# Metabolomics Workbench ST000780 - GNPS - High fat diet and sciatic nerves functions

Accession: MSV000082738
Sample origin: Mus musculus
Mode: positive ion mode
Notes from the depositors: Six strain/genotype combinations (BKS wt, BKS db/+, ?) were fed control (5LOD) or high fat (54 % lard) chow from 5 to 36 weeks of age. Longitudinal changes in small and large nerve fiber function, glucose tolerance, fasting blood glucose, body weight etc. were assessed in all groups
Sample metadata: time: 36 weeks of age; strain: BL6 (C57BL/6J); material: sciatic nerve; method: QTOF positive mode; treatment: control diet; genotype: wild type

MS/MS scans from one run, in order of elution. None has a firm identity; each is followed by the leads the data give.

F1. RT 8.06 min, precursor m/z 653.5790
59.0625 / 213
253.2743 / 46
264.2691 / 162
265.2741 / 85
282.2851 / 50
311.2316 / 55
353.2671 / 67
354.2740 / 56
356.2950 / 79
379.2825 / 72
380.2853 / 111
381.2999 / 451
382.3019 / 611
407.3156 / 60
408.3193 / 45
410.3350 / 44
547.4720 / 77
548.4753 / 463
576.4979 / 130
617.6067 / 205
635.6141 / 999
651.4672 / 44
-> Ion formula C39H77N2O5+; adduct and structure open. Another ion of the same compound would help confirm this.

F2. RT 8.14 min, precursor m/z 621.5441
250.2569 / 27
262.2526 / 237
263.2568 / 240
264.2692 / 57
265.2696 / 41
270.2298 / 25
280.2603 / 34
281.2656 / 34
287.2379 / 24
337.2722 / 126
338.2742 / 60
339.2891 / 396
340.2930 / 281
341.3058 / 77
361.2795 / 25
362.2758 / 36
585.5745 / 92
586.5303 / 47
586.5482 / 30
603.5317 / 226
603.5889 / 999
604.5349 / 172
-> Tentative composition C39H73O5+. Some main peaks are unassigned, so the spectrum may be mixed.

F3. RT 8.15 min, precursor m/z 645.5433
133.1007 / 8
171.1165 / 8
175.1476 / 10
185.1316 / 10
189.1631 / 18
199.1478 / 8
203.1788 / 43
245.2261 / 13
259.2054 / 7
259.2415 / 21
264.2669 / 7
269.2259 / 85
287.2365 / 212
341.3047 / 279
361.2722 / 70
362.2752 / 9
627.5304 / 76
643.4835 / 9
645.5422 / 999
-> Tentative composition C41H73O5+.
Peak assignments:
- 189.1631: C14H21+
- 203.1788: C15H23+
- 245.2261: C18H29+
- 259.2415: C19H31+
- 269.2259: C20H29+
- 287.2365: C20H31O+
- 341.3047: C21H41O3+
- 361.2722: C23H37O3+
- 645.5422: C41H73O5+ precursor
